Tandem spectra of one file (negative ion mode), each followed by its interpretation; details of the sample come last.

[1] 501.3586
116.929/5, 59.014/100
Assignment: Ion formula probably C31H49O5-. (p = 0.87). Collision energy 27.5.
Peak formulas, by exact mass: 59.014: C2H3O2-

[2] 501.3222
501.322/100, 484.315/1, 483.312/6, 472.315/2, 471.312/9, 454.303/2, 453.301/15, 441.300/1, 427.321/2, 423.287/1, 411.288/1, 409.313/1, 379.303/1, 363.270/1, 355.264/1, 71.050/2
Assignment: Composition C30H45O6-; not identified further. Collision energy 27.5.

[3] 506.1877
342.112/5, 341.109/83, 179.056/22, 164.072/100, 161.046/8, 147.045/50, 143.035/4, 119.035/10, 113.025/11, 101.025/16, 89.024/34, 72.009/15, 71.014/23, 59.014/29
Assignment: Small ions: 161.046 C6H9O5-, 113.025 C5H5O3-, 101.025 C4H5O3-, 89.024 C3H5O3-, 72.009 C2H2NO2-, 71.014 C3H3O2-, 59.014 C2H3O2-. Often a marker: 89.024 (lactate); isomers are possible. Formula: undetermined. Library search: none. Collision energy 27.5.

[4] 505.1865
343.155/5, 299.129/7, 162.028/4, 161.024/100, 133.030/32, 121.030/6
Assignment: Ion formula probably C29H29O8-. (p = 0.73). Collision energy 27.5.
Peak formulas, by exact mass: 121.030: C7H5O2- | 133.030: C8H5O2- | 161.024: C9H5O3- | 299.129: C18H19O4- | 343.155: C20H23O5-

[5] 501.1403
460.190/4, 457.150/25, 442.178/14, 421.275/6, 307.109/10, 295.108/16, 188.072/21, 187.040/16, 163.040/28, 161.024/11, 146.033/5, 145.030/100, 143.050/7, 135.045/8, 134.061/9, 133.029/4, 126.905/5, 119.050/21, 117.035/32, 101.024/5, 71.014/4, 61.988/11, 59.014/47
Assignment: Ion formula probably C25H25O11-. (p = 0.58). Collision energy 27.5.
Peak formulas, by exact mass: 59.014: C2H3O2- | 71.014: C3H3O2- | 101.024: C4H5O3- | 117.035: C8H5O- | 119.050: C8H7O- | 133.029: C8H5O2- | 135.045: C8H7O2- | 143.050: C10H7O- | 145.030: C9H5O2- | 161.024: C9H5O3- | 163.040: C9H7O3- | 187.040: C11H7O3- | 457.150: C24H25O9- loss of CO2

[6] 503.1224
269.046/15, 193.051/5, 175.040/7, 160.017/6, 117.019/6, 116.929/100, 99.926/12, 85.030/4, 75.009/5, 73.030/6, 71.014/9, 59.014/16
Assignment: Small ions: 117.019 C4H5O4-, 73.030 C3H5O2-, 71.014 C3H3O2-, 59.014 C2H3O2-. Formula: undetermined. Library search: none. Collision energy 27.5.

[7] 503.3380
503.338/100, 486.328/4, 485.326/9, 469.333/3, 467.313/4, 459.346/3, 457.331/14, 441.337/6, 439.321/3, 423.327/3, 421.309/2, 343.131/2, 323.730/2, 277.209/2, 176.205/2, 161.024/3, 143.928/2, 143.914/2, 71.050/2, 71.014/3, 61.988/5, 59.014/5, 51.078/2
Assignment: Composition C30H47O6-; not identified further. Collision energy 27.5.

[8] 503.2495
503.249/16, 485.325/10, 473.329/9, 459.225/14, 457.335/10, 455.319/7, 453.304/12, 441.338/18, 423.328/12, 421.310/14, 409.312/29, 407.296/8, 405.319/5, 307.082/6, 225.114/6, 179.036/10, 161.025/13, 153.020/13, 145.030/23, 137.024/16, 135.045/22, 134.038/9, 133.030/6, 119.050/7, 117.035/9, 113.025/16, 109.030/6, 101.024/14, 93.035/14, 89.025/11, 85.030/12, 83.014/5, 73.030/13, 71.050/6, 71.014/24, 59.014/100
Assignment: Ion formula probably C24H39O11-. (p = 0.57). Collision energy 27.5.
Peak formulas, by exact mass: 59.014: C2H3O2- | 71.014: C3H3O2- | 71.050: C4H7O- | 73.030: C3H5O2- | 83.014: C4H3O2- | 85.030: C4H5O2- | 89.025: C3H5O3- | 93.035: C6H5O- | 101.024: C4H5O3- | 109.030: C6H5O2- | 113.025: C5H5O3- | 117.035: C8H5O- | 119.050: C8H7O- | 133.030: C8H5O2- | 135.045: C8H7O2- | 137.024: C7H5O3- | 145.030: C9H5O2- | 153.020: C7H5O4- | 161.025: C9H5O3- | 179.036: C9H7O4- | 225.114: C12H17O4- | 459.225: C22H35O10- loss of C2H4O | 503.249: precursor

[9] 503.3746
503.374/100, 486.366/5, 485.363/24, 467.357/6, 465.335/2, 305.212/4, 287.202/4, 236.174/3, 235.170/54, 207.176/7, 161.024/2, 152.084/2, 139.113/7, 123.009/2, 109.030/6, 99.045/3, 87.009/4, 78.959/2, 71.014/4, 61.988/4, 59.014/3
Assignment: Ion C31H51O5-, likely [M-H]- of C31H52O5; structure open. (p = 0.86). Collision energy 27.5.
Peak formulas, by exact mass: 59.014: C2H3O2- | 71.014: C3H3O2- | 87.009: C3H3O3- | 99.045: C5H7O2- | 109.030: C6H5O2- | 139.113: C9H15O- | 161.024: C9H5O3- | 207.176: C14H23O- | 235.170: C15H23O2- | 287.202: C19H27O2- | 305.212: C19H29O3- | 503.374: precursor

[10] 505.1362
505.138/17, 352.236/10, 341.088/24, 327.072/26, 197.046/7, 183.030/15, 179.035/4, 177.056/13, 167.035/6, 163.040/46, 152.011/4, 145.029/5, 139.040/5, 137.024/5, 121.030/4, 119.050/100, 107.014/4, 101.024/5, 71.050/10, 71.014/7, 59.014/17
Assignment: Ion formula probably C24H25O12-. (p = 0.82). Collision energy 27.5.
Peak formulas, by exact mass: 59.014: C2H3O2- | 71.014: C3H3O2- | 71.050: C4H7O- | 101.024: C4H5O3- | 119.050: C8H7O- | 121.030: C7H5O2- | 137.024: C7H5O3- | 139.040: C7H7O3- | 145.029: C9H5O2- | 163.040: C9H7O3- | 167.035: C8H7O4- | 177.056: C10H9O3- | 179.035: C9H7O4- | 183.030: C8H7O5- | 197.046: C9H9O5- | 327.072: C14H15O9- | 505.138: precursor

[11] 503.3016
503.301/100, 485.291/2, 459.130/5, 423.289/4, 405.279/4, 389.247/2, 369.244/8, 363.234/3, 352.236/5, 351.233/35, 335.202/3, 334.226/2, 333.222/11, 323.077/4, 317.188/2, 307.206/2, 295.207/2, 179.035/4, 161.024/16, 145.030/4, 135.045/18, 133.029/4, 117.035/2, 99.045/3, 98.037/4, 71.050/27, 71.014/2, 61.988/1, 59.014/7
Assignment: Ion C29H43O7-, likely [M-H]- of C29H44O7; structure open. (p = 0.99). Collision energy 27.5.
Peak formulas, by exact mass: 59.014: C2H3O2- | 71.014: C3H3O2- | 71.050: C4H7O- | 99.045: C5H7O2- | 117.035: C8H5O- | 133.029: C8H5O2- | 135.045: C8H7O2- | 145.030: C9H5O2- | 161.024: C9H5O3- | 179.035: C9H7O4- | 295.207: C21H27O- | 369.244: C24H33O3- | 485.291: C29H41O6- loss of H2O | 503.301: precursor

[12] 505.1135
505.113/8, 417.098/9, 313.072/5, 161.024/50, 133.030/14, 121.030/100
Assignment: Ion formula probably C27H21O10-. (p = 0.66). Collision energy 27.5.
Peak formulas, by exact mass: 121.030: C7H5O2- | 133.030: C8H5O2- | 161.024: C9H5O3- | 313.072: C17H13O6- | 417.098: C24H17O7- loss of C3H4O3 | 505.113: precursor

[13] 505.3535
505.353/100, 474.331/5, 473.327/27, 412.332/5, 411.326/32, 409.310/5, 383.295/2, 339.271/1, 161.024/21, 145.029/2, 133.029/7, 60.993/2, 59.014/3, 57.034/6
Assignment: Composition C30H49O6-; not identified further. (p = 0.95). Collision energy 27.5.
Peak formulas, by exact mass: 57.034: C3H5O- | 59.014: C2H3O2- | 60.993: CHO3- | 133.029: C8H5O2- | 145.029: C9H5O2- | 161.024: C9H5O3- | 339.271: C24H35O- | 383.295: C26H39O2- | 473.327: C29H45O5- loss of CH4O | 505.353: precursor

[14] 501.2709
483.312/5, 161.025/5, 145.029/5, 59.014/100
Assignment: Formula candidates: C25H41O10-, score 0.89. Under C25H41O10-: fragment formulas: 161.025 C9H5O3-, 145.029 C9H5O2-, 59.014 C2H3O2-. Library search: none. Collision energy 27.5.

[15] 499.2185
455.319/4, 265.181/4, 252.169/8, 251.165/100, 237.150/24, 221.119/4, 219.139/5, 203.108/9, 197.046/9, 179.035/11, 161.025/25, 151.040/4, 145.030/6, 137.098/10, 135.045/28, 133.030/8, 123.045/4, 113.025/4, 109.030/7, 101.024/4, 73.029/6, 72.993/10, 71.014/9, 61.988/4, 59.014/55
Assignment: Ion C24H35O11-, likely [M-H]- of C24H36O11; structure open. Class: Prenol lipids. (p = 0.89). Collision energy 27.5.
Peak formulas, by exact mass: 59.014: C2H3O2- | 71.014: C3H3O2- | 72.993: C2HO3- | 73.029: C3H5O2- | 101.024: C4H5O3- | 109.030: C6H5O2- | 113.025: C5H5O3- | 123.045: C7H7O2- | 133.030: C8H5O2- | 135.045: C8H7O2- | 137.098: C9H13O- | 145.030: C9H5O2- | 151.040: C8H7O3- | 161.025: C9H5O3- | 179.035: C9H7O4- | 197.046: C9H9O5- | 203.108: C13H15O2- | 219.139: C14H19O2- | 221.119: C13H17O3- | 237.150: C14H21O3- | 251.165: C15H23O3- | 265.181: C16H25O3-

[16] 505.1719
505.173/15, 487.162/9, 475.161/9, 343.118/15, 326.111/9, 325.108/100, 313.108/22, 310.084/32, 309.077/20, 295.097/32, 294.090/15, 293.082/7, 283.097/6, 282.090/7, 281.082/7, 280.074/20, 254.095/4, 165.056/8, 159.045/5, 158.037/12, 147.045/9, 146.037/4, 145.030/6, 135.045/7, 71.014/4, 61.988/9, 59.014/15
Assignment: [M-H]- of C25H30O11; a weak lead is COc1cc(C2Oc3c(OC4OC(CO)C(O)C(O)C4O)cc(C=CCO)cc3C2CO)ccc1O or something close to it. Class: 2-arylbenzofuran flavonoids. (p = 0.51). Collision energy 27.5.
Peak formulas, by exact mass: 59.014: C2H3O2- | 71.014: C3H3O2- | 135.045: C8H7O2- | 145.030: C9H5O2- | 147.045: C9H7O2- | 158.037: C10H6O2-• | 159.045: C10H7O2- | 165.056: C9H9O3- | 280.074: C17H12O4-• | 281.082: C17H13O4- | 283.097: C17H15O4- | 293.082: C18H13O4- | 294.090: C18H14O4-• | 295.097: C18H15O4- | 309.077: C18H13O5- | 325.108: C19H17O5- | 475.161: C24H27O10- loss of CH2O | 487.162: C25H27O10- loss of H2O | 505.173: precursor

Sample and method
Organism listed for the study: Perilla frutescens
Acquired on: Q Exactive
Title: Reference metabolome of Perilla frutescens, several tissues, redundant spectra removed
